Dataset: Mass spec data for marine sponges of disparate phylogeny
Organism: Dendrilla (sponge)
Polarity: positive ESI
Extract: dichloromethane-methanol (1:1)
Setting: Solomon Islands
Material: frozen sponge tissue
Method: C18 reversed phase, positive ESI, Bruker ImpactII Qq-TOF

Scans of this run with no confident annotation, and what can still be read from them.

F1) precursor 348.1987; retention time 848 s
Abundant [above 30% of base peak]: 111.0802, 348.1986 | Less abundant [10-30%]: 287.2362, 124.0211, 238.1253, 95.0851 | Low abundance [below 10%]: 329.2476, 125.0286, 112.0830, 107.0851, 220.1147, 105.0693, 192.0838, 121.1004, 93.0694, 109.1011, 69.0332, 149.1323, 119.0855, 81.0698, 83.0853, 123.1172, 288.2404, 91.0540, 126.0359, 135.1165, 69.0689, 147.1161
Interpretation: Ranked ion formulas (unconfirmed): C20H30NO2S+ 0.61. If right, neutral C20H29NO2S, [M+H]+. Assuming C20H30NO2S+: peaks explained: 238.1253 C13H20NOS+, 220.1147 C13H18NS+, 192.0838 C11H14NS+, 149.1323 C11H17+, 147.1161 C11H15+, 135.1165 C10H15+, 126.0359 C6H8NS+, 124.0211 C6H6NS+, 123.1172 C9H15+, 121.1004 C9H13+, 119.0855 C9H11+, 111.0802 C7H11O+, 109.1011 C8H13+, 107.0851 C8H11+, 105.0693 C8H9+, 95.0851 C7H11+, 93.0694 C7H9+, 91.0540 C7H7+, 83.0853 C6H11+, 81.0698 C6H9+, 69.0689 C5H9+, 69.0332 C4H5O+.

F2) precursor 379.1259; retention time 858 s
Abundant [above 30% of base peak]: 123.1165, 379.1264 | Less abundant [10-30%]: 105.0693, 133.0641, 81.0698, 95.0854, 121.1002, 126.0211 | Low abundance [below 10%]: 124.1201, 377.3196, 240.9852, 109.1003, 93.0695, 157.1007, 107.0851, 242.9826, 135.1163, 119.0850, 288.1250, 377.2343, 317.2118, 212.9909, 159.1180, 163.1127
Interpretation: Small ions: 157.1007 C12H13+, 135.1163 C10H15+, 123.1165 C9H15+, 121.1002 C9H13+, 119.0850 C9H11+, 109.1003 C8H13+, 107.0851 C8H11+, 105.0693 C8H9+, 95.0854 C7H11+, 93.0695 C7H9+, 81.0698 C6H9+. Ranked ion formulas (unconfirmed): C19H18F3N2O3+ 0.44.

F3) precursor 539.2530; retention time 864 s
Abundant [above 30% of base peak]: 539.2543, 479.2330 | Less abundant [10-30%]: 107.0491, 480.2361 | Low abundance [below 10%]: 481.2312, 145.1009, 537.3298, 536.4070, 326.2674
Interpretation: Mass differences fit C2H4O2 to 479.2330. Small ions: 145.1009 C11H13+, 107.0491 C7H7O+.

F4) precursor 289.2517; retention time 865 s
Abundant [above 30% of base peak]: 289.2517 [C20H33O+ (precursor)], 287.2364, 95.0852 [C7H11+], 109.1005 [C8H13+], 119.0849 [C9H11+], 107.0850 [C8H11+] | Less abundant [10-30%]: 121.1007 [C9H13+], 149.1318 [C11H17+], 81.0693 [C6H9+], 123.1164 [C9H15+], 147.1161 [C11H15+], 105.0695 [C8H9+], 133.1007 [C10H13+], 93.0697 [C7H9+], 177.1630 [C13H21+], 145.1003 [C11H13+], 159.1160 [C12H15+], 135.1163 [C10H15+], 175.1472 [C13H19+], 173.1323 [C13H17+], 111.0800 [C7H11O+], 193.1582 [C13H21O+], 205.1944 [C15H25+], 271.2418 [C20H31+], 161.1324 [C12H17+] | Low abundance [below 10%]: 99.0802 [C6H11O+], 165.1265 [C11H17O+], 203.1780 [C15H23+]
Interpretation: Composition C20H33O+; not identified further. Confidence 1.00.

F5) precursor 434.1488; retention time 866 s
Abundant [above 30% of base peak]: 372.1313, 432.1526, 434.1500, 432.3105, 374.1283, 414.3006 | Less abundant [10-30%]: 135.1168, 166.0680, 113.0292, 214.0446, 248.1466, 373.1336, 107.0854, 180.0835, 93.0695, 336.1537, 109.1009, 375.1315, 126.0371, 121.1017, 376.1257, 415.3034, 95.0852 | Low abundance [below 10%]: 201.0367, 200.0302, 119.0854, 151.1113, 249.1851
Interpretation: Mass differences fit C2H4O2 to 374.1283. Small ions: 151.1113 C10H15O+, 135.1168 C10H15+, 119.0854 C9H11+, 109.1009 C8H13+, 107.0854 C8H11+, 95.0852 C7H11+, 93.0695 C7H9+.

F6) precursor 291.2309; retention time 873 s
Abundant [above 30% of base peak]: 289.2521 | Less abundant [10-30%]: 95.0852 [C7H11+], 109.1006 [C8H13+], 119.0849 [C9H11+], 107.0855 [C8H11+], 133.1004 [C10H13+], 121.1006 [C9H13+], 147.1165 [C11H15+], 123.1165 [C9H15+], 105.0695 [C8H9+], 93.0696 [C7H9+], 81.0696 [C6H9+], 193.1586 [C13H21O+], 175.1478 [C13H19+], 177.1629 [C13H21+], 271.2409, 135.1161 [C10H15+], 145.1006 [C11H13+], 149.1316 [C11H17+] | Low abundance [below 10%]: 161.1318 [C12H17+], 165.1270 [C11H17O+], 291.2321 [C19H31O2+ (precursor)], 173.1313 [C13H17+], 205.1944 [C15H25+], 159.1160 [C12H15+], 99.0800 [C6H11O+], 203.1789 [C15H23+], 207.1736 [C14H23O+]
Interpretation: Composition C19H31O2+; not identified further. Confidence 1.00.

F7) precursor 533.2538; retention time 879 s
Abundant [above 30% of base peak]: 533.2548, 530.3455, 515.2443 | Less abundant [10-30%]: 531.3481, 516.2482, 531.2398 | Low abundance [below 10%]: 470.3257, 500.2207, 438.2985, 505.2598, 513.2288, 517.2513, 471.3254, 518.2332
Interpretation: Ion formula probably C33H33N4O3+. A better scan would help confirm this.

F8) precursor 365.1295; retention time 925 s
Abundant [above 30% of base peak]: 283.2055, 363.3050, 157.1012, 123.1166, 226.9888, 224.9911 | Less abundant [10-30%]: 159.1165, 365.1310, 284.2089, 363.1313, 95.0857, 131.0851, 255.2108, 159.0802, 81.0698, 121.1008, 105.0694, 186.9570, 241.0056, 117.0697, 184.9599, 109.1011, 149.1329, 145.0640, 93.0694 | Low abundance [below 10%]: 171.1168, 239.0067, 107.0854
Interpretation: Small ions: 171.1168 C13H15+, 159.1165 C12H15+, 157.1012 C12H13+, 131.0851 C10H11+, 123.1166 C9H15+, 121.1008 C9H13+, 117.0697 C9H9+, 109.1011 C8H13+, 107.0854 C8H11+, 105.0694 C8H9+, 95.0857 C7H11+, 93.0694 C7H9+, 81.0698 C6H9+.

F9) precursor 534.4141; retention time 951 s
Abundant [above 30% of base peak]: 331.2632 [C22H35O2+] | Less abundant [10-30%]: 515.2452, 329.2476 [C22H33O2+], 332.2666, 534.4177 [C32H56NO5+ (precursor)] | Low abundance [below 10%]: 516.2488, 489.3572 [C30H49O5+], 163.1106 [C11H15O+], 340.2838 [C20H38NO3+], 531.2399, 121.1012 [C9H13+], 505.2602, 532.2413, 95.0851 [C7H11+]
Interpretation: Ion formula probably C32H56NO5+. Confidence 0.58.

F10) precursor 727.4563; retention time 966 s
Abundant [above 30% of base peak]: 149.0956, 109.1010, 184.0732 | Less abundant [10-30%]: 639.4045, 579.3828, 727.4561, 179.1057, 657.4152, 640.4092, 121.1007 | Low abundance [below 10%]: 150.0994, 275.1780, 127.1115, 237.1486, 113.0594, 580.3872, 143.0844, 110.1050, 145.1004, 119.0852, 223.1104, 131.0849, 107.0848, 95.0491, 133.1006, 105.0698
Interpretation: Small ions: 149.0956 C10H13O+, 145.1004 C11H13+, 143.0844 C11H11+, 127.1115 C8H15O+, 121.1007 C9H13+, 113.0594 C6H9O2+, 109.1010 C8H13+. Ranked ion formulas (unconfirmed): C46H63O7+ 0.38.

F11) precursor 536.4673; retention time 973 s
Abundant [above 30% of base peak]: 536.4675 [C33H62NO4+ (precursor)], 85.0282 [C4H5O2+] | Low abundance [below 10%]: 533.2556, 144.1014 [C7H14NO2+], 515.2435, 95.0853 [C7H11+], 534.2613
Interpretation: A weak lead: CAR 26:2, C33H61NO4, [M+H]+. Confidence 0.61.

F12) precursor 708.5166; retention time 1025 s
Abundant [above 30% of base peak]: 184.0728 [C5H15NO4P+] | Less abundant [10-30%]: 708.5175 [C37H75NO9P+ (precursor)], 706.5629 | Low abundance [below 10%]: 185.0758
Interpretation: Ion formula probably C37H75NO9P+. Confidence 0.77.
Possible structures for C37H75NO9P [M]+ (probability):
CCCCCCCCCCCCCCCC(=O)OCC(COP(=O)(O)OCC[N+](C)(C)C)OC(=O)CCCCCCCCCCCOC: 9%
none of these: 91%

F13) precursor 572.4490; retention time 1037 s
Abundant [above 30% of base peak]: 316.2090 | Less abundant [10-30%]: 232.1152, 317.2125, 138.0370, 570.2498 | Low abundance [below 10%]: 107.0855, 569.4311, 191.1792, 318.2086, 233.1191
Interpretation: Ranked ion formulas (unconfirmed): C36H62NO2S+ 0.62. If right, neutral C36H61NO2S, [M+H]+. Assuming C36H62NO2S+: fragments: 316.2090 C20H30NS+, 232.1152 C14H18NS+, 191.1792 C14H23+, 138.0370 C7H8NS+, 107.0855 C8H11+.

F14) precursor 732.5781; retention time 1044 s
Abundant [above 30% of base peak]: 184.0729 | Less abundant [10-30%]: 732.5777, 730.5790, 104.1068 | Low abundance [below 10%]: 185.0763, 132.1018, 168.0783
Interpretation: Ion formula probably C41H81NO7P+. The selected precursor is its M+2 isotope peak. Confidence 0.56.

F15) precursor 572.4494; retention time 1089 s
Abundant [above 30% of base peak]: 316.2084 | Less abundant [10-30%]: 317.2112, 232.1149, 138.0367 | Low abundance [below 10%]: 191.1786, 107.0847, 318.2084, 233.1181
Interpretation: Ranked ion formulas (unconfirmed): C36H62NO2S+ 0.70. If right, neutral C36H61NO2S, [M+H]+. Assuming C36H62NO2S+: peaks explained: 316.2084 C20H30NS+, 232.1149 C14H18NS+, 191.1786 C14H23+, 138.0367 C7H8NS+, 107.0847 C8H11+.

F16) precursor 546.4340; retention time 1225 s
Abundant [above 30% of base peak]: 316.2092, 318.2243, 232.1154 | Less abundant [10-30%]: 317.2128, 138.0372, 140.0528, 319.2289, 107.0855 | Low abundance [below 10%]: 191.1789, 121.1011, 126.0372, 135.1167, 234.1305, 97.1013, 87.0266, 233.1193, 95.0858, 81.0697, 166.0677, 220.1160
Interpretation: Small ions: 135.1167 C10H15+, 121.1011 C9H13+, 107.0855 C8H11+.
